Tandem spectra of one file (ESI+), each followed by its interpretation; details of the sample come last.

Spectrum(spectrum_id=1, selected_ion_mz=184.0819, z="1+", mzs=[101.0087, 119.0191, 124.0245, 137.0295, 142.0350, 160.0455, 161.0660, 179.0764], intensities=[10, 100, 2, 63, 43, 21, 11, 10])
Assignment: Likely magnesium adduct ion: MgC7H14NO3+. Estimated probability 0.67. Observed at 0.0 min.

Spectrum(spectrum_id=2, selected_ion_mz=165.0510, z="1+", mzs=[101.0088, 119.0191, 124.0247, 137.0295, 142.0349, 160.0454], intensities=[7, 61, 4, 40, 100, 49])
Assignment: Likely magnesium adduct ion: MgC6H9N2O2+. Estimated probability 0.76. Observed at 0.0 min.

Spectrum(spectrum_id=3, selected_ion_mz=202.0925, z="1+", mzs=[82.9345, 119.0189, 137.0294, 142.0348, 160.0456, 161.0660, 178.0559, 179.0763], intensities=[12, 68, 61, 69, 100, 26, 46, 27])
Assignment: Likely magnesium adduct ion: MgC7H16NO4+. Estimated probability 0.63. Observed at 0.0 min.

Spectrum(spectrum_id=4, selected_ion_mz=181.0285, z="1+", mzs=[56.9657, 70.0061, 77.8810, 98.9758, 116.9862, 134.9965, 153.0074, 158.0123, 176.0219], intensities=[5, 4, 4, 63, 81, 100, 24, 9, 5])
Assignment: Likely calcium adduct ion: CaC6H9N2O2+. Estimated probability 0.89. Observed at 0.0 min.

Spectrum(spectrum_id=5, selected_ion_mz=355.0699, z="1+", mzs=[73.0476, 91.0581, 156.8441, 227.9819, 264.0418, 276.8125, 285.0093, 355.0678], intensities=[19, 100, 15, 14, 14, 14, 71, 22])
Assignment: Likely siloxane background ion. Estimated probability 0.95. Observed at 0.0 min.

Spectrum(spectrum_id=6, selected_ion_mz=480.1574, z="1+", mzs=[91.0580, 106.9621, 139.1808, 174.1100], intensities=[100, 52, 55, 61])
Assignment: Best ion formula, uncertain: C23H25F3N3O3S+. This ion alone may not settle the call. Estimated probability 0.88. Observed at 0.0 min.
Peaks:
91.0580: C4H11S+
174.1100: C9H14F2N+

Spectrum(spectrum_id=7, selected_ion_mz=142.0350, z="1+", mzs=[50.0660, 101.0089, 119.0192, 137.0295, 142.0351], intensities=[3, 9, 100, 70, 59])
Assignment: Likely magnesium adduct ion: MgC4H8NO3+. Estimated probability 0.95. Observed at 0.0 min.

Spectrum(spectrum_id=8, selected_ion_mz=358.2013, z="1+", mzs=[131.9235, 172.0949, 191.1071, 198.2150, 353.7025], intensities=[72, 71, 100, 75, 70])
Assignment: Composition C21H28NO4+; not identified further. Some main peaks are unassigned, so the spectrum may be mixed. Observed at 0.0 min.

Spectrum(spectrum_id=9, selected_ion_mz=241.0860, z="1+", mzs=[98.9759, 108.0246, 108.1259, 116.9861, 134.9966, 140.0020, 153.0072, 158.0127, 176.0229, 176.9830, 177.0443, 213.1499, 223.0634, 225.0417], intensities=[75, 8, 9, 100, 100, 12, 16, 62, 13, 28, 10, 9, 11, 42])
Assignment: Likely calcium adduct ion: CaC9H17N2O3+. Estimated probability 0.76. Observed at 0.0 min.

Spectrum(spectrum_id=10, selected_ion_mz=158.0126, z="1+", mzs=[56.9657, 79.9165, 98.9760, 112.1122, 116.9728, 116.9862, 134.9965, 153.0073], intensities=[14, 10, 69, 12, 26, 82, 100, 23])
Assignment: Likely inorganic or metal-containing ion. Estimated probability 0.80. Observed at 0.0 min.

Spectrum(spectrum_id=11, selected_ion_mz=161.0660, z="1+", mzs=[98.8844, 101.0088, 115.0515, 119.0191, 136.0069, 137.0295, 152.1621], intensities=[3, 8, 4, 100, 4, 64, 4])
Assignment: Likely magnesium adduct ion: MgC5H13O4+. Estimated probability 0.81. Observed at 0.0 min.

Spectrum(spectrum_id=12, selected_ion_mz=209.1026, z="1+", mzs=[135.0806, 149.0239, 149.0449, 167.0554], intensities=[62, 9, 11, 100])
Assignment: Best ion formula, uncertain: C8H17O6+. Estimated probability 0.56. The spectrum may be mixed. Observed at 0.1 min.
Peaks:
149.0449: C5H9O5+
167.0554: C5H11O6+
Possible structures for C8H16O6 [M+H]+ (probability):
propan-2-yl (2S,3R,4R)-2,3,4,5-tetrahydroxypentanoate, CC(C)OC(=O)C(O)C(O)C(O)CO 19%
not listed 81%

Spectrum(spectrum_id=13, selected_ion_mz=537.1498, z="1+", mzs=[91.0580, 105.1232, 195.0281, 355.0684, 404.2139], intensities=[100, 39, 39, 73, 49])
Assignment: Likely siloxane background ion. A better scan would help confirm this. Estimated probability 0.93. Observed at 0.1 min.

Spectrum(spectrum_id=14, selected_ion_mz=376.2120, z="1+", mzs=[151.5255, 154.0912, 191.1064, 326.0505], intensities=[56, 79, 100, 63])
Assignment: Composition C21H30NO5+; not identified further. A better scan would help confirm this. Some main peaks are unassigned, so the spectrum may be mixed. Observed at 0.1 min.

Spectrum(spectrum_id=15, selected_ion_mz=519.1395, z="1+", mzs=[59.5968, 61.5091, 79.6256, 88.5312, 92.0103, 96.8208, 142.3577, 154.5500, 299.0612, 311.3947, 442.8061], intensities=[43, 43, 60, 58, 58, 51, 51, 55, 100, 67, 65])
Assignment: Likely siloxane background ion. A better scan would help confirm this. Estimated probability 0.93. Observed at 0.1 min.

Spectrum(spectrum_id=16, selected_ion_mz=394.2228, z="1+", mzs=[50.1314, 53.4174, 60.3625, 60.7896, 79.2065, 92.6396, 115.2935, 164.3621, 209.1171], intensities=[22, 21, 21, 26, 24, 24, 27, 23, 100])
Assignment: Composition C21H32NO6+; not identified further. A better scan would help confirm this. Some main peaks are unassigned, so the spectrum may be mixed. Observed at 0.1 min.

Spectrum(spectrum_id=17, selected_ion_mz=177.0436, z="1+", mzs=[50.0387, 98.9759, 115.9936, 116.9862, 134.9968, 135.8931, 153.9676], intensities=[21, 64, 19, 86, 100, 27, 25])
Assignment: Likely calcium adduct ion: CaC5H13O4+. Estimated probability 0.96. Observed at 0.1 min.

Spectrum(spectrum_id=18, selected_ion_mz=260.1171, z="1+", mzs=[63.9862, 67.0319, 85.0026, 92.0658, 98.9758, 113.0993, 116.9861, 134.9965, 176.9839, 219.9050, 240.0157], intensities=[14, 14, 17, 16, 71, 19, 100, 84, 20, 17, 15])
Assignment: Likely calcium adduct ion: CaC10H22NO4+. Estimated probability 0.51. Observed at 0.1 min.

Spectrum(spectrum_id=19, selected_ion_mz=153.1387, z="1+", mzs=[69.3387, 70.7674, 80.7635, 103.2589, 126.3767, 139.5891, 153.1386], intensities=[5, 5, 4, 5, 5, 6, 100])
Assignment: Composition C9H17N2+; not identified further. A better scan would help confirm this. Observed at 0.1 min.

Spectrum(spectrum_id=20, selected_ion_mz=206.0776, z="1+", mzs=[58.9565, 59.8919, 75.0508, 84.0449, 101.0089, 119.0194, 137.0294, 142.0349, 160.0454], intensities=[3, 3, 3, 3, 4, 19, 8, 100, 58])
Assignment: Likely magnesium adduct ion: MgC8H12N3O2+. Estimated probability 0.63. The spectrum may be mixed. Observed at 0.1 min.

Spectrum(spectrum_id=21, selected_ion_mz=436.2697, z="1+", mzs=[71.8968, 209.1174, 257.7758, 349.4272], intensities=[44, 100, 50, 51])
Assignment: Best ion formula, uncertain: C24H38NO6+. Some main peaks are unassigned, so the spectrum may be mixed. Observed at 0.1 min.

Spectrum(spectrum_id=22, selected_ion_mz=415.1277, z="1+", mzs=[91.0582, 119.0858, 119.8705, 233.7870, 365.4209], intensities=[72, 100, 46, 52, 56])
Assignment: Likely siloxane background ion. A better scan would help confirm this. Estimated probability 0.93. The spectrum may be mixed. Observed at 0.1 min.

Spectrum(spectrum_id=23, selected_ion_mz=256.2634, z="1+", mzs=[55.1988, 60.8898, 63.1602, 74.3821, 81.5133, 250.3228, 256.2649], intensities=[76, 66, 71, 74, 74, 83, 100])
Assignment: Best ion formula, uncertain: C16H34NO+. A better scan would help confirm this. Some main peaks are unassigned, so the spectrum may be mixed. Observed at 0.1 min.

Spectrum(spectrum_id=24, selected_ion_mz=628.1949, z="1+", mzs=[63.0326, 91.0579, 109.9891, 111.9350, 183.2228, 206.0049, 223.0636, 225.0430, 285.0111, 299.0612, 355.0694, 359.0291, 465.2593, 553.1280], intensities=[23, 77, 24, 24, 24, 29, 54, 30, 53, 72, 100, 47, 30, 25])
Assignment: Likely siloxane background ion. Estimated probability 0.95. Observed at 0.1 min.

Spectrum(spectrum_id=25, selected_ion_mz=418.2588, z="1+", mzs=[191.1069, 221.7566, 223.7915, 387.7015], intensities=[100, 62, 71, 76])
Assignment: Best ion formula, uncertain: C24H36NO5+. Some main peaks are unassigned, so the spectrum may be mixed. Observed at 0.1 min.

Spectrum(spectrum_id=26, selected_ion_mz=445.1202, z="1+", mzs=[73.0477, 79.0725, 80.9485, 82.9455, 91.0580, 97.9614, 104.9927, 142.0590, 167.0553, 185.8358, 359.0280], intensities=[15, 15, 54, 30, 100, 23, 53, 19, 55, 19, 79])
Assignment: Tentatively alacepril, CC(=O)SCC(C)C(=O)N1CCCC1C(=O)NC(Cc1ccccc1)C(=O)O or a related isomer (C20H26N2O5S, [M+K]+). Some main peaks are unassigned, so the spectrum may be mixed. Observed at 0.2 min.

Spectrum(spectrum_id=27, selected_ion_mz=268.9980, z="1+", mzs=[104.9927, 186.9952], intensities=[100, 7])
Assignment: Likely salt cluster ion: C6H9O6Na4+. Estimated probability 0.97. Observed at 0.2 min.

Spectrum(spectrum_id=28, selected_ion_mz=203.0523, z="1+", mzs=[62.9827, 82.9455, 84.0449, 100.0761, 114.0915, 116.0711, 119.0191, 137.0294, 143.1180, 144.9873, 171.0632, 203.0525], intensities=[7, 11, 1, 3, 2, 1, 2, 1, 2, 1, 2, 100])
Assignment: Likely inorganic or metal-containing ion. A better scan would help confirm this. Estimated probability 0.78. Observed at 0.2 min.

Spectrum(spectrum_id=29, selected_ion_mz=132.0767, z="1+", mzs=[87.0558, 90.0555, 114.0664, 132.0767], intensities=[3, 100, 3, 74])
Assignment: [M+H]+ of C4H9N3O2, probably Creatine, CN(CC(=O)O)C(=N)N. Class: Carboxylic acids and derivatives. Estimated probability 0.85. Observed at 0.2 min.
Peaks:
90.0555: C3H8NO2+
132.0767: C4H10N3O2+ (precursor)
Possible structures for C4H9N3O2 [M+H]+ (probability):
Creatine, CN(CC(=O)O)C(=N)N 85%
not listed 15%

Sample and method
Organism or sample type: Homo sapiens
Mass spectrometer: Thermo Scientific Q Exactive Orbitrap
Sample: method: lipidomics positive mode; time: 1 month after transplantation; clinical group: secondary progressive multiple sclerosis; material: cerebrospinal fluid; treatment: intracerebroventricular transplantation of allogeneic neural stem cells; time group: FU1
Dataset: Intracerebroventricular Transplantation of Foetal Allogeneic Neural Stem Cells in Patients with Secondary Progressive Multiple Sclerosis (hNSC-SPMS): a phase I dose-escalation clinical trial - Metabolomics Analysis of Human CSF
